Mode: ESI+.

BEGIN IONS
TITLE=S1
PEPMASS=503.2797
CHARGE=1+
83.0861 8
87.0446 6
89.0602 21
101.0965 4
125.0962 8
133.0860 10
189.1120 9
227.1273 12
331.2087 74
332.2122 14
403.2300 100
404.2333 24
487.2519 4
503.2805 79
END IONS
Low-mass fragments fit 125.0962 C8H13O+, 89.0602 C4H9O2+, 87.0446 C4H7O2+, 83.0861 C6H11+. Commonly read as 89.0602 (polyethylene glycol unit), though other structures fit. RT = 4.4 min

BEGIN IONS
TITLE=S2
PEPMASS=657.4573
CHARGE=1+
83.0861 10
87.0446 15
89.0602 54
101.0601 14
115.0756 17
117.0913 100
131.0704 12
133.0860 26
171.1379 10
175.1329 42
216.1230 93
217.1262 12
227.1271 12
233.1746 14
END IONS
Best ion formula, uncertain: C34H66NaO10+. The call may need more than this one scan. Confidence 0.69. RT = 4.4 min.
Fragment ions: m/z 83.0861 C6H11+ | m/z 87.0446 C4H7O2+ | m/z 101.0601 C5H9O2+ | m/z 115.0756 C6H11O2+ | m/z 117.0913 C6H13O2+ | m/z 171.1379 C10H19O2+ | m/z 175.1329 C9H19O3+ | m/z 233.1746 C12H25O4+
Chance of each structure for C34H66O10 [M+Na]+: 0.41 CCCCCCCCCCCCCCCCCC(=O)OCCOCCOCCOCCOCCOCCOCCOC(C)=O | 0.59 other

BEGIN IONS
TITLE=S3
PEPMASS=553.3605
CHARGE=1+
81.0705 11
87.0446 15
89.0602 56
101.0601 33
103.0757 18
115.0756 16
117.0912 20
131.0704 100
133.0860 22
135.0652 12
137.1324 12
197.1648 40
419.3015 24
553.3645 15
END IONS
Low-mass fragments fit 137.1324 C10H17+, 117.0912 C6H13O2+, 115.0756 C6H11O2+, 103.0757 C5H11O2+, 101.0601 C5H9O2+, 89.0602 C4H9O2+, 87.0446 C4H7O2+, 81.0705 C6H9+. Commonly read as 89.0602 (polyethylene glycol unit), though other structures fit. Tentative formulas, best first: C26H54N2O8P+, score 0.50. RT = 4.4 min

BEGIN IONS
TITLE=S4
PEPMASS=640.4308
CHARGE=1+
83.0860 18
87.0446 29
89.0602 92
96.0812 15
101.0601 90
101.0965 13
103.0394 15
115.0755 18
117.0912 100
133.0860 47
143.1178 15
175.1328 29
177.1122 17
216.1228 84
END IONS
Low-mass fragments fit 117.0912 C6H13O2+, 115.0755 C6H11O2+, 103.0394 C4H7O3+, 101.0965 C6H13O+, 101.0601 C5H9O2+, 96.0812 C6H10N+, 89.0602 C4H9O2+, 87.0446 C4H7O2+, 83.0860 C6H11+. Commonly read as 89.0602 (polyethylene glycol unit), though other structures fit. RT = 4.4 min

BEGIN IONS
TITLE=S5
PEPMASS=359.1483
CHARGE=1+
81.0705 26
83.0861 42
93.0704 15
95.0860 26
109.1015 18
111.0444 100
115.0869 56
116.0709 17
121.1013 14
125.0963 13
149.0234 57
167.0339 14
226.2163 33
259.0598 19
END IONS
Best ion formula, uncertain: C20H23O6+. Confidence 0.62. RT = 4.4 min.
Fragment ions: m/z 81.0705 C6H9+ | m/z 83.0861 C6H11+ | m/z 93.0704 C7H9+ | m/z 95.0860 C7H11+ | m/z 109.1015 C8H13+ | m/z 111.0444 C6H7O2+ | m/z 121.1013 C9H13+ | m/z 125.0963 C8H13O+ | m/z 149.0234 C8H5O3+ | m/z 167.0339 C8H7O4+ | m/z 259.0598 C14H11O5+

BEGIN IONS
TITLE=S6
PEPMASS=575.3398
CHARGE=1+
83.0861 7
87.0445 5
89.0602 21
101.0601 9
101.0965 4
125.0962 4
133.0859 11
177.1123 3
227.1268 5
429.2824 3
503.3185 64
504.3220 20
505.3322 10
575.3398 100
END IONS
Low-mass fragments fit 125.0962 C8H13O+, 101.0965 C6H13O+, 101.0601 C5H9O2+, 89.0602 C4H9O2+, 87.0445 C4H7O2+, 83.0861 C6H11+. Commonly read as 89.0602 (polyethylene glycol unit), though other structures fit. RT = 4.4 min

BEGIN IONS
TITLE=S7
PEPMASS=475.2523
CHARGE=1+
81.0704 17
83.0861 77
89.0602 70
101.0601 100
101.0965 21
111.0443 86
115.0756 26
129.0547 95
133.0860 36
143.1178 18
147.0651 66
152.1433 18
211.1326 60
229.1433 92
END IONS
Low-mass fragments fit 152.1433 C10H18N+, 129.0547 C6H9O3+, 115.0756 C6H11O2+, 111.0443 C6H7O2+, 101.0965 C6H13O+, 101.0601 C5H9O2+, 89.0602 C4H9O2+, 83.0861 C6H11+, 81.0704 C6H9+. Commonly read as 89.0602 (polyethylene glycol unit), though other structures fit. RT = 4.4 min

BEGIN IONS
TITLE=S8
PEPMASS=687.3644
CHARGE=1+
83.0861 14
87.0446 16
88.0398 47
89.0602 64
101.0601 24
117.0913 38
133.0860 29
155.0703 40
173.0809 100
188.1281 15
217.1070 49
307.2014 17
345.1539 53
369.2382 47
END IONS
Low-mass fragments fit 117.0913 C6H13O2+, 101.0601 C5H9O2+, 89.0602 C4H9O2+, 88.0398 C3H6NO2+, 87.0446 C4H7O2+, 83.0861 C6H11+. Commonly read as 89.0602 (polyethylene glycol unit), though other structures fit. Tentative formulas, best first: C40H51N2O8+, score 0.11. RT = 4.5 min

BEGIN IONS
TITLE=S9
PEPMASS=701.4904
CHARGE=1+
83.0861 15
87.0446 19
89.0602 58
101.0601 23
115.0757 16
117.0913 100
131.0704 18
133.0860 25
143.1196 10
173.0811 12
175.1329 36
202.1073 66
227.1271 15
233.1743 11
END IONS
Low-mass fragments fit 117.0913 C6H13O2+, 115.0757 C6H11O2+, 101.0601 C5H9O2+, 89.0602 C4H9O2+, 87.0446 C4H7O2+, 83.0861 C6H11+. Commonly read as 89.0602 (polyethylene glycol unit), though other structures fit. RT = 4.5 min

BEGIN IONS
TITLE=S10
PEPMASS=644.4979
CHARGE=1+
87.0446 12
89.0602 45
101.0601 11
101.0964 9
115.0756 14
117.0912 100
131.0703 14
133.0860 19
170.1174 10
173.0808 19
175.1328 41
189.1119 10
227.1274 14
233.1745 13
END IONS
Low-mass fragments fit 117.0912 C6H13O2+, 115.0756 C6H11O2+, 101.0964 C6H13O+, 101.0601 C5H9O2+, 89.0602 C4H9O2+, 87.0446 C4H7O2+. Commonly read as 89.0602 (polyethylene glycol unit), though other structures fit. RT = 4.5 min

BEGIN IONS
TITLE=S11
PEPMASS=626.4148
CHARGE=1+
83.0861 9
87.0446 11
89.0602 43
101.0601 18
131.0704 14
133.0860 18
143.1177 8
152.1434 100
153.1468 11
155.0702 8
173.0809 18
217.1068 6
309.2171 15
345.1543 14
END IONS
Low-mass fragments fit 152.1434 C10H18N+, 101.0601 C5H9O2+, 89.0602 C4H9O2+, 87.0446 C4H7O2+, 83.0861 C6H11+. Commonly read as 89.0602 (polyethylene glycol unit), though other structures fit. RT = 4.5 min

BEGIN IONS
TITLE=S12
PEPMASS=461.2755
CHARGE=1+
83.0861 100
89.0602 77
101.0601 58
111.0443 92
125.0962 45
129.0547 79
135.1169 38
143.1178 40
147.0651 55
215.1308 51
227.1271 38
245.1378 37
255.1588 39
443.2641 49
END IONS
C23H41O9+; most likely C23H40O9 as [M+H]+. No structure assigned. Confidence 0.79. RT = 4.5 min.
Fragment ions: m/z 83.0861 C6H11+ | m/z 89.0602 C4H9O2+ | m/z 101.0601 C5H9O2+ | m/z 111.0443 C6H7O2+ | m/z 125.0962 C8H13O+ | m/z 129.0547 C6H9O3+ | m/z 135.1169 C10H15+ | m/z 147.0651 C6H11O4+ | m/z 255.1588 C14H23O4+ | m/z 443.2641 C23H39O8+

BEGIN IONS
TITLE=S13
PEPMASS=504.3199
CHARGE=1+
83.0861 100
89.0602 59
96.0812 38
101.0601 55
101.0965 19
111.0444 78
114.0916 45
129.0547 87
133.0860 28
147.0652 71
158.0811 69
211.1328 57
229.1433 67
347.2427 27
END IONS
Low-mass fragments fit 129.0547 C6H9O3+, 114.0916 C6H12NO+, 111.0444 C6H7O2+, 101.0965 C6H13O+, 101.0601 C5H9O2+, 96.0812 C6H10N+, 89.0602 C4H9O2+, 83.0861 C6H11+. Commonly read as 89.0602 (polyethylene glycol unit), though other structures fit. RT = 4.5 min

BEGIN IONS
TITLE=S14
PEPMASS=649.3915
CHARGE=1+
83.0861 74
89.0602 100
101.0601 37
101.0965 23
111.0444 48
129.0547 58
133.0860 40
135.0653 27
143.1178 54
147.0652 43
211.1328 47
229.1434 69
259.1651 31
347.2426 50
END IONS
Low-mass fragments fit 129.0547 C6H9O3+, 111.0444 C6H7O2+, 101.0965 C6H13O+, 101.0601 C5H9O2+, 89.0602 C4H9O2+, 83.0861 C6H11+. Commonly read as 89.0602 (polyethylene glycol unit), though other structures fit. RT = 4.5 min

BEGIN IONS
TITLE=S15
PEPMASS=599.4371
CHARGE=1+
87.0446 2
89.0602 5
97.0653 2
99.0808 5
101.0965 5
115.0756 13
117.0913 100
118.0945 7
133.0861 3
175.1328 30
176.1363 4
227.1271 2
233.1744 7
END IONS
[M+H]+ of C30H62O11; best candidate, uncertain: PPG (10), CC(O)COC(C)COC(C)COC(C)COC(C)COC(C)COC(C)COC(C)COC(C)COC(C)CO. Likely class: Organooxygen compounds. Confidence 0.51. RT = 4.5 min.
Fragment ions: m/z 89.0602 C4H9O2+ | m/z 99.0808 C6H11O+ | m/z 101.0965 C6H13O+ | m/z 115.0756 C6H11O2+ | m/z 117.0913 C6H13O2+ | m/z 175.1328 C9H19O3+ | m/z 233.1744 C12H25O4+
Chance of each structure for C30H62O11 [M+H]+: 0.51 PPG (10), CC(O)COC(C)COC(C)COC(C)COC(C)COC(C)COC(C)COC(C)COC(C)COC(C)CO | 0.09 CC(O)COC(C)COC(C)COC(C)COC(C)COCC(C)OCC(C)OCC(C)OCC(C)OCC(C)O | 0.40 other

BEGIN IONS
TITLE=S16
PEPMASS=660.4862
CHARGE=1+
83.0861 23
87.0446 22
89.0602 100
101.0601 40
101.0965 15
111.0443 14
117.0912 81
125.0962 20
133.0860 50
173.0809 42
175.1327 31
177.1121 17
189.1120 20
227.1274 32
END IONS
C32H70NO12+; most likely C32H66O12 as [M+NH4]+. No structure assigned. This scan alone may not settle the call. Confidence 0.75. RT = 4.5 min.
Fragment ions: m/z 83.0861 C6H11+ | m/z 87.0446 C4H7O2+ | m/z 89.0602 C4H9O2+ | m/z 101.0601 C5H9O2+ | m/z 101.0965 C6H13O+ | m/z 111.0443 C6H7O2+ | m/z 117.0912 C6H13O2+ | m/z 125.0962 C8H13O+ | m/z 173.0809 C8H13O4+ | m/z 175.1327 C9H19O3+ | m/z 189.1120 C9H17O4+ | m/z 227.1274 C12H19O4+
Chance of each structure for C32H66O12 [M+NH4]+: 0.06 CC(O)COC(C)COC(C)COC(C)COC(C)COC(C)COC(C)COC(C)COC(C)COC(C)COCCO (in silico) | 0.04 CC(CO)OCC(C)OCC(C)OCC(C)OCC(C)OCC(C)OCC(C)OCC(C)OCC(C)OCC(C)OCCO (in silico) | 0.03 CCOCC(O)COC(C)COC(C)COC(C)COC(C)COC(C)COC(C)COC(C)COC(C)COC(C)CO | 0.87 other

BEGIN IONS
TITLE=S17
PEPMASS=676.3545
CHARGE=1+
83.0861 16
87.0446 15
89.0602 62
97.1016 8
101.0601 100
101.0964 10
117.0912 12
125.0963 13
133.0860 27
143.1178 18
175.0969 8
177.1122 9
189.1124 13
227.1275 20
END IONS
Low-mass fragments fit 125.0963 C8H13O+, 117.0912 C6H13O2+, 101.0964 C6H13O+, 101.0601 C5H9O2+, 97.1016 C7H13+, 89.0602 C4H9O2+, 87.0446 C4H7O2+, 83.0861 C6H11+. Commonly read as 89.0602 (polyethylene glycol unit), though other structures fit. RT = 4.5 min

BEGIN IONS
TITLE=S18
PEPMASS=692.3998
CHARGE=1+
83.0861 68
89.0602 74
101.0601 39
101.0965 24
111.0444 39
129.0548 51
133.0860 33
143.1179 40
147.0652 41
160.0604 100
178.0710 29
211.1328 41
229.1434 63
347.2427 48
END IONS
Low-mass fragments fit 129.0548 C6H9O3+, 111.0444 C6H7O2+, 101.0965 C6H13O+, 101.0601 C5H9O2+, 89.0602 C4H9O2+, 83.0861 C6H11+. Commonly read as 89.0602 (polyethylene glycol unit), though other structures fit. RT = 4.5 min

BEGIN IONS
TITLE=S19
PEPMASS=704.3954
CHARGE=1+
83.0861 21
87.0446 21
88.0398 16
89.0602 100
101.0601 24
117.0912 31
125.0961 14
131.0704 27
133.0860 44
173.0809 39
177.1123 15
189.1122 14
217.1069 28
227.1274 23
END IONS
Low-mass fragments fit 117.0912 C6H13O2+, 101.0601 C5H9O2+, 89.0602 C4H9O2+, 88.0398 C3H6NO2+, 87.0446 C4H7O2+, 83.0861 C6H11+. Commonly read as 89.0602 (polyethylene glycol unit), though other structures fit. RT = 4.5 min

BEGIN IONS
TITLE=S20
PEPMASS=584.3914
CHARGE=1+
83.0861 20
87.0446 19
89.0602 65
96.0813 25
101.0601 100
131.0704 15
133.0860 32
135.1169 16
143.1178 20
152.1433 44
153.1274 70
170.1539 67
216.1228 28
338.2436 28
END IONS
Low-mass fragments fit 152.1433 C10H18N+, 135.1169 C10H15+, 101.0601 C5H9O2+, 96.0813 C6H10N+, 89.0602 C4H9O2+, 87.0446 C4H7O2+, 83.0861 C6H11+. Commonly read as 89.0602 (polyethylene glycol unit), though other structures fit. Tentative formulas, best first: C30H54N3O8+, score 0.26. RT = 4.5 min

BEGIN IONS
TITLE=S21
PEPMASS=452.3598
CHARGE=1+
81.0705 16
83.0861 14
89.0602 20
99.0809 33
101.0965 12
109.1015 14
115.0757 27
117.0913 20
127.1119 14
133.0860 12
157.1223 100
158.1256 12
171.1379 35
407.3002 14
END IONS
Best ion formula, uncertain: C23H50NO7+. Confidence 0.59. RT = 4.6 min.
Fragment ions: m/z 81.0705 C6H9+ | m/z 83.0861 C6H11+ | m/z 89.0602 C4H9O2+ | m/z 99.0809 C6H11O+ | m/z 101.0965 C6H13O+ | m/z 109.1015 C8H13+ | m/z 115.0757 C6H11O2+ | m/z 117.0913 C6H13O2+ | m/z 127.1119 C8H15O+ | m/z 157.1223 C9H17O2+ | m/z 171.1379 C10H19O2+ | m/z 407.3002 C21H43O7+

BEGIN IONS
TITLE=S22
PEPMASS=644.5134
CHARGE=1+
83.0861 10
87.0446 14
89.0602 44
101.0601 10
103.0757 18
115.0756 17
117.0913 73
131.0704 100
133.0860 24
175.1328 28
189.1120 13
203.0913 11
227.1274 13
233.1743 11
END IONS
Low-mass fragments fit 117.0913 C6H13O2+, 115.0756 C6H11O2+, 103.0757 C5H11O2+, 101.0601 C5H9O2+, 89.0602 C4H9O2+, 87.0446 C4H7O2+, 83.0861 C6H11+. Commonly read as 89.0602 (polyethylene glycol unit), though other structures fit. RT = 4.6 min

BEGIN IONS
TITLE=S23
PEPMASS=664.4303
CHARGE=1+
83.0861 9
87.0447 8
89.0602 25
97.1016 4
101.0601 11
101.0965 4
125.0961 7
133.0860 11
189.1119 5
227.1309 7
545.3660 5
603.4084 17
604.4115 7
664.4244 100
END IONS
Low-mass fragments fit 101.0965 C6H13O+, 101.0601 C5H9O2+, 97.1016 C7H13+, 89.0602 C4H9O2+, 87.0447 C4H7O2+, 83.0861 C6H11+. Commonly read as 89.0602 (polyethylene glycol unit), though other structures fit. RT = 4.6 min

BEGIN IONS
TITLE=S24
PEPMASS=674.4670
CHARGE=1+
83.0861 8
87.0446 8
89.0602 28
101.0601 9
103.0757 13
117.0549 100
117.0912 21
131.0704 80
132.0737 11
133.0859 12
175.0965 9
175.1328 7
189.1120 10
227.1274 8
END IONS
C32H68NO13+; most likely C32H64O13 as [M+NH4]+. No structure assigned. This scan alone may not settle the call. Confidence 0.72. RT = 4.6 min.
Fragment ions: m/z 83.0861 C6H11+ | m/z 87.0446 C4H7O2+ | m/z 89.0602 C4H9O2+ | m/z 101.0601 C5H9O2+ | m/z 103.0757 C5H11O2+ | m/z 117.0549 C5H9O3+ | m/z 117.0912 C6H13O2+ | m/z 175.0965 C8H15O4+ | m/z 175.1328 C9H19O3+ | m/z 189.1120 C9H17O4+ | m/z 227.1274 C12H19O4+

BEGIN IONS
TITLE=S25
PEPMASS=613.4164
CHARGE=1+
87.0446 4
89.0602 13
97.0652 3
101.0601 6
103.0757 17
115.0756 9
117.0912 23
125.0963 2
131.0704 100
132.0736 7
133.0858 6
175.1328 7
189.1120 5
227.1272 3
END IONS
Tentative formulas, best first: C30H61O12+, score 0.65; C31H57N4O8+, score 0.11. If right, neutral C30H60O12, [M+H]+. If C30H61O12+: fragment formulas: 189.1120 C9H17O4+, 175.1328 C9H19O3+, 117.0912 C6H13O2+, 115.0756 C6H11O2+, 103.0757 C5H11O2+, 101.0601 C5H9O2+, 89.0602 C4H9O2+. RT = 4.6 min

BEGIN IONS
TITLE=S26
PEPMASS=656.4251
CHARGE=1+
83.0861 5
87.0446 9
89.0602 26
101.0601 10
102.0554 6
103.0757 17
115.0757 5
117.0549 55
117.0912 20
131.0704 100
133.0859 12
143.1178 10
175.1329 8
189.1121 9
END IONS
Low-mass fragments fit 117.0912 C6H13O2+, 117.0549 C5H9O3+, 115.0757 C6H11O2+, 103.0757 C5H11O2+, 102.0554 C4H8NO2+, 101.0601 C5H9O2+, 89.0602 C4H9O2+, 87.0446 C4H7O2+, 83.0861 C6H11+. Commonly read as 89.0602 (polyethylene glycol unit), though other structures fit. RT = 4.6 min

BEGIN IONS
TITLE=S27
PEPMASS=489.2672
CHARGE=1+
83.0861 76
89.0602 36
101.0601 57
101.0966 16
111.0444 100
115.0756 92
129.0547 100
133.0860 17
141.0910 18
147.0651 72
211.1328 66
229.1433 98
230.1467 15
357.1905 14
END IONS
Low-mass fragments fit 129.0547 C6H9O3+, 115.0756 C6H11O2+, 111.0444 C6H7O2+, 101.0966 C6H13O+, 101.0601 C5H9O2+, 89.0602 C4H9O2+, 83.0861 C6H11+. Commonly read as 89.0602 (polyethylene glycol unit), though other structures fit. Tentative formulas, best first: C22H42NaO10+, score 0.21; C24H41O10+, score 0.15. RT = 4.6 min

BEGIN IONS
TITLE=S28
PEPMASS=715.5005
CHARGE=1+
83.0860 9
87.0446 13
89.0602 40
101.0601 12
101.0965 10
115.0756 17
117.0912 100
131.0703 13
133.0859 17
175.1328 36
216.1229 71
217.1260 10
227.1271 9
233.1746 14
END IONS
Low-mass fragments fit 117.0912 C6H13O2+, 115.0756 C6H11O2+, 101.0965 C6H13O+, 101.0601 C5H9O2+, 89.0602 C4H9O2+, 87.0446 C4H7O2+, 83.0860 C6H11+. Commonly read as 89.0602 (polyethylene glycol unit), though other structures fit. RT = 4.6 min

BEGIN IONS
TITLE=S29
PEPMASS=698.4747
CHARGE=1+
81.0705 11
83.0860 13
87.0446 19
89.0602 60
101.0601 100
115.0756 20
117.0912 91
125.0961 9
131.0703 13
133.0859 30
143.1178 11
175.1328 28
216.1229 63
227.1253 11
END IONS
Best ion formula, uncertain: C38H69NO8P+. The call may need more than this one scan. Confidence 0.62. RT = 4.6 min.
Fragment ions: m/z 81.0705 C6H9+ | m/z 83.0860 C6H11+ | m/z 87.0446 C4H7O2+ | m/z 101.0601 C5H9O2+ | m/z 115.0756 C6H11O2+ | m/z 117.0912 C6H13O2+ | m/z 125.0961 C8H13O+ | m/z 175.1328 C9H19O3+ | m/z 216.1229 C10H18NO4+

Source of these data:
Listed for the study as a whole: Homo sapiens, environmental samples
Acquired on: Orbitrap (Q-Exactive)
Preparation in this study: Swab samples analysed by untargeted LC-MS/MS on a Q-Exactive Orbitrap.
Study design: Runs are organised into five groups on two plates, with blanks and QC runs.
Material: swab
Repository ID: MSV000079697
